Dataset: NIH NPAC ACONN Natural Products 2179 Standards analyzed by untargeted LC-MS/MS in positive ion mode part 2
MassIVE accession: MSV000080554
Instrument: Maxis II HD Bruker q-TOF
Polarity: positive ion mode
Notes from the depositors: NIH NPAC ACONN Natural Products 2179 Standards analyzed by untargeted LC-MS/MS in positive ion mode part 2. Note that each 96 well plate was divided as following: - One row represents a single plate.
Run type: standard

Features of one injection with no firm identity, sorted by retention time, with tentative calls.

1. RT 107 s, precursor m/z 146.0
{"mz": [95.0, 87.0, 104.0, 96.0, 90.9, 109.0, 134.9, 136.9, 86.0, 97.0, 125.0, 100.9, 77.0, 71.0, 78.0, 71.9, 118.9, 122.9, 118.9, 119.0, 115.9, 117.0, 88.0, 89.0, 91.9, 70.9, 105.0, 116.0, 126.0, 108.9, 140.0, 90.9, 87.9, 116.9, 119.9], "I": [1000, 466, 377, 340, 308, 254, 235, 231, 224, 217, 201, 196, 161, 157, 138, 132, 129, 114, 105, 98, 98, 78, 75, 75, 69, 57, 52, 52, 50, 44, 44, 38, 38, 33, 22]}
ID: Likely inorganic or metal-containing ion. This scan alone may not settle the call. Estimated probability 0.76.

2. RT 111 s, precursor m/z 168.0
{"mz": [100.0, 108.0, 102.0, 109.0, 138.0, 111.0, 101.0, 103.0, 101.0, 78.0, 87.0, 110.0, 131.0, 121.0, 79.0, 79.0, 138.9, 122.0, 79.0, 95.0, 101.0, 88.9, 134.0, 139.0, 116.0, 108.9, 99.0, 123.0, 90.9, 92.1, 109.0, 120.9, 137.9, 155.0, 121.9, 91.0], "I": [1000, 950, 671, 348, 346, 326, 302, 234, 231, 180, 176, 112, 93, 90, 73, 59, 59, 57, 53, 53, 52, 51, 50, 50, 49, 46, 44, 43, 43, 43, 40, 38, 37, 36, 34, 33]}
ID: Likely magnesium adduct ion: MgC5H8N2OS+. Estimated probability 0.67.

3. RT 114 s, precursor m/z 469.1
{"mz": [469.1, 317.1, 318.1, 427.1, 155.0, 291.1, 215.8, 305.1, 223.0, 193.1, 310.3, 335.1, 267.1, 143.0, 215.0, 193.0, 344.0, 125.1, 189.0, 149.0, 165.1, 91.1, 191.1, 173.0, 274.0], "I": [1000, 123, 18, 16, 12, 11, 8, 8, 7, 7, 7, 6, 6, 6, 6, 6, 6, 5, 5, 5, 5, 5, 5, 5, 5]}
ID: Best ion formula, uncertain: C19H26NaO12+. Estimated probability 0.55.
Ranked candidates for C19H26O12 [M+Na]+: Bungeiside D, CC(=O)c1ccc(OC2OC(COC3OCC(O)C(O)C3O)C(O)C(O)C2O)cc1O: 0.05; Gaultherin, COC(=O)c1ccccc1OC1OC(COC2OCC(O)C(O)C2O)C(O)C(O)C1O: 0.05; other: 0.90

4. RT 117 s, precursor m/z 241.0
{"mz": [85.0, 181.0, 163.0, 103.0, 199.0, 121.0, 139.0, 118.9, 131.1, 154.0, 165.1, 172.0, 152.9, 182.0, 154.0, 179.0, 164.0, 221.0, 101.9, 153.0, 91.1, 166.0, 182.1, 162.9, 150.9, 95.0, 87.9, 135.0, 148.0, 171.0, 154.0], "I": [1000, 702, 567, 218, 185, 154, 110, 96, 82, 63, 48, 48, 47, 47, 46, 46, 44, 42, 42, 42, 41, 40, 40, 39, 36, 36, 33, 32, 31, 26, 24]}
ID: Likely inorganic or metal-containing ion. Estimated probability 0.80.

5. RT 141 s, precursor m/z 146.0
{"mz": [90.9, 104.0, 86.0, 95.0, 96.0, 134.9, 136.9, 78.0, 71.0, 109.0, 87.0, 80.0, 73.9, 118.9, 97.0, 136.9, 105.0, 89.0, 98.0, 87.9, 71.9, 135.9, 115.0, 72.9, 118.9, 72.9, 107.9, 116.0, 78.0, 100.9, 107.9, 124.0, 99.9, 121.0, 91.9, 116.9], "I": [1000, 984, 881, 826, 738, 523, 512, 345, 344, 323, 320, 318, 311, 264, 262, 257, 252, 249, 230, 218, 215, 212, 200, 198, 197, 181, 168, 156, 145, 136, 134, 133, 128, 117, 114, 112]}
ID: Likely inorganic or metal-containing ion. This scan alone may not settle the call. Estimated probability 0.78.

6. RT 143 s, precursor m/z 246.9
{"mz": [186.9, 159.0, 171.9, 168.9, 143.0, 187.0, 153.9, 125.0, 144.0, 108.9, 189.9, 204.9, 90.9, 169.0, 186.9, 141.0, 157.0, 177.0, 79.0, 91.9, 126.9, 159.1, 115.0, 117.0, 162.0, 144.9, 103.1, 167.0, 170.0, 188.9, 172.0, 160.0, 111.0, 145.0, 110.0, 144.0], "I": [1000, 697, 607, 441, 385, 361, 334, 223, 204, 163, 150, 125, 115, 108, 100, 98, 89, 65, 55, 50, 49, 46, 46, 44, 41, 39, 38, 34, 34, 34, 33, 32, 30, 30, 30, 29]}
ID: Likely inorganic or metal-containing ion. This scan alone may not settle the call. Estimated probability 0.75.

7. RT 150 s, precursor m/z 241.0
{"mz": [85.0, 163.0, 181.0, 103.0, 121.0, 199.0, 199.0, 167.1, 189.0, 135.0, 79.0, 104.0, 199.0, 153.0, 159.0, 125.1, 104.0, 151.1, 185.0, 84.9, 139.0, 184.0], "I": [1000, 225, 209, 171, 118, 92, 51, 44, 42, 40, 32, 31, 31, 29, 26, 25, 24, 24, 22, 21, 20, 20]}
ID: Likely inorganic or metal-containing ion. Estimated probability 0.80.

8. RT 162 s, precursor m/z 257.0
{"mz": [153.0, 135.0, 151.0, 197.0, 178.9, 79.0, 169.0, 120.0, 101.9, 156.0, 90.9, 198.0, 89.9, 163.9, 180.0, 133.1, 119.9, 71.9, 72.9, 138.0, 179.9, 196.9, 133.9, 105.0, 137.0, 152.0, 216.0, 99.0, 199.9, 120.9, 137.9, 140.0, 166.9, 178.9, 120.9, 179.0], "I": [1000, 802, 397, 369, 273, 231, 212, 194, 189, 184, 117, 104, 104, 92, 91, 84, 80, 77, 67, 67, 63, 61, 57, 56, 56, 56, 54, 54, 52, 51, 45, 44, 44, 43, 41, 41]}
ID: Likely inorganic or metal-containing ion. Estimated probability 0.80.

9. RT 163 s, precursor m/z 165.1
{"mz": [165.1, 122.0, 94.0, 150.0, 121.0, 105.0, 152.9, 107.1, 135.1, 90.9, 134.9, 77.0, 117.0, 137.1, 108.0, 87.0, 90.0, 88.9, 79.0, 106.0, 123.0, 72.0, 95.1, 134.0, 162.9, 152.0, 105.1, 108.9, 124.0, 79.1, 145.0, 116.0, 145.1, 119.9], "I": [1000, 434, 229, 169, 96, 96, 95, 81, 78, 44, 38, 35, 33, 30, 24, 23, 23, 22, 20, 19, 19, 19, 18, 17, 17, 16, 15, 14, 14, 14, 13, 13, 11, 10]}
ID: Best ion formula, uncertain: C9H9O3+. This scan alone may not settle the call. Estimated probability 0.72.

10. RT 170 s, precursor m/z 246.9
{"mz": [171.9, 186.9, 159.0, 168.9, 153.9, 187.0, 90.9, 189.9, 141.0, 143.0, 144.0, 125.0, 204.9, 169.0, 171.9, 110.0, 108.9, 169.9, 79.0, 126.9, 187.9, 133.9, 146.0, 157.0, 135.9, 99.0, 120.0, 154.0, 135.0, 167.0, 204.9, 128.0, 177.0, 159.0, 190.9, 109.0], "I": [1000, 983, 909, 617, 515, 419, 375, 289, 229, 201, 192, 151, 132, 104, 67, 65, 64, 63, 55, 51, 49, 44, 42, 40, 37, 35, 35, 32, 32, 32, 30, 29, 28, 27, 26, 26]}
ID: Likely inorganic or metal-containing ion. This scan alone may not settle the call. Estimated probability 0.78.

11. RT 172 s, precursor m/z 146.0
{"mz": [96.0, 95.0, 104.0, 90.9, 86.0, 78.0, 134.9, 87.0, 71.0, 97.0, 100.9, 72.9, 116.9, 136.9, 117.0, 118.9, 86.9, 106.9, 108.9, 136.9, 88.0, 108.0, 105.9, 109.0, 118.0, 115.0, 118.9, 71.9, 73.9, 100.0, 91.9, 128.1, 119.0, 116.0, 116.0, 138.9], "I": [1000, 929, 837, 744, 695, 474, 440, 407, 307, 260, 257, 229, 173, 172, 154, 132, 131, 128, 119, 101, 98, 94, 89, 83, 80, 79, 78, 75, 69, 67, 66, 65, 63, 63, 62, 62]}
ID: Likely inorganic or metal-containing ion. This scan alone may not settle the call. Estimated probability 0.78.

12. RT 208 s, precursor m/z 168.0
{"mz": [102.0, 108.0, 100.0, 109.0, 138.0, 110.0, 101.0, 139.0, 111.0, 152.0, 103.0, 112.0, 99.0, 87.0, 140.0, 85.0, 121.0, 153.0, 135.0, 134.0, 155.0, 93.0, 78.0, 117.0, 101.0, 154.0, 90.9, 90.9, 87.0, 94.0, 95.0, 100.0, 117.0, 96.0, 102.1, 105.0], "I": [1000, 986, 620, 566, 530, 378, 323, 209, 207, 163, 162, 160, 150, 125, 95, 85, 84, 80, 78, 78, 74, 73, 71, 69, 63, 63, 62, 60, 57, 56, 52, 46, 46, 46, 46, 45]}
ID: Likely magnesium adduct ion: MgC5H8N2OS+. Estimated probability 0.67.

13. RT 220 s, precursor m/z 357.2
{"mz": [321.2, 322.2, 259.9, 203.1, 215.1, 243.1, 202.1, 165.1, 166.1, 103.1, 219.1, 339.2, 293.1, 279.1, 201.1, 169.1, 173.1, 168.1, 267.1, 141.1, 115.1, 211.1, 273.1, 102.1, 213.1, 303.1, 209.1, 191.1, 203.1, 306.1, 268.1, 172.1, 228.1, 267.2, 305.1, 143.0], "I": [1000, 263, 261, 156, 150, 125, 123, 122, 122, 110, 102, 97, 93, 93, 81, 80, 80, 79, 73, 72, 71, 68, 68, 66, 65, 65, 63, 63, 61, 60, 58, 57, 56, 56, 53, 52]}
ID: Best ion formula, uncertain: C21H25O5+. Estimated probability 0.77.
Ranked candidates for C21H24O5 [M+H]+: C=C(C)C(O)Cc1c(OC)cc(CCc2ccccc2)c(C(=O)O)c1O: 0.14; COc1cc(CCc2ccccc2)c(C(=O)O)c2c1CC(O)C(C)(C)O2: 0.04; COc1cc(CCc2ccccc2)c(C(=O)O)c2c1CC(C(C)(C)O)O2: 0.04; other: 0.78

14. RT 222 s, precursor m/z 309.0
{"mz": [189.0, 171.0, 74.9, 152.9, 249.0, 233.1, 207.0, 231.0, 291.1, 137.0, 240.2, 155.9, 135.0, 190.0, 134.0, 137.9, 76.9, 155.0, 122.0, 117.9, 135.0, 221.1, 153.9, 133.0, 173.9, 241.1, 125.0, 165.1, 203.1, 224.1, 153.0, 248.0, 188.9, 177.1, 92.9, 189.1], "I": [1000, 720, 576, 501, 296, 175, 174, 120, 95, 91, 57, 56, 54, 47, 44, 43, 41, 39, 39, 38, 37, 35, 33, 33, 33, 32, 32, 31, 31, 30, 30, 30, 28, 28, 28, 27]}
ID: Likely inorganic or metal-containing ion. Estimated probability 0.80.

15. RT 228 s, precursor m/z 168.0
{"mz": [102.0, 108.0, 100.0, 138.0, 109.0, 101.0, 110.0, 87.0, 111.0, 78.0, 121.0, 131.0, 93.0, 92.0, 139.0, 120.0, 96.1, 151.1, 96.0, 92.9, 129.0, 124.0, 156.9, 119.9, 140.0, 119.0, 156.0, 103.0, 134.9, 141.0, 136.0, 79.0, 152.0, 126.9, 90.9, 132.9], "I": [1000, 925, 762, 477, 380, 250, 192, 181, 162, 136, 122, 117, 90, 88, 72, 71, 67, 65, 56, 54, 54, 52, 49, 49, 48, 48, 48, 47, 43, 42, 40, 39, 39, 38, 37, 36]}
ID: Likely magnesium adduct ion: MgC5H8N2OS+. Estimated probability 0.67.

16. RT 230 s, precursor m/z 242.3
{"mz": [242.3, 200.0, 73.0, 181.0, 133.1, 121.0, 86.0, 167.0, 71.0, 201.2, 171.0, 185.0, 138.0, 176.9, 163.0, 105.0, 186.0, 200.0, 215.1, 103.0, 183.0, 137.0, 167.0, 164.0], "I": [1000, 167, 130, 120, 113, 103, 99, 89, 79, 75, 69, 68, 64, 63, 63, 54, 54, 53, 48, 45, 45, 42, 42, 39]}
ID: Best ion formula, uncertain: C16H36N+. This scan alone may not settle the call.
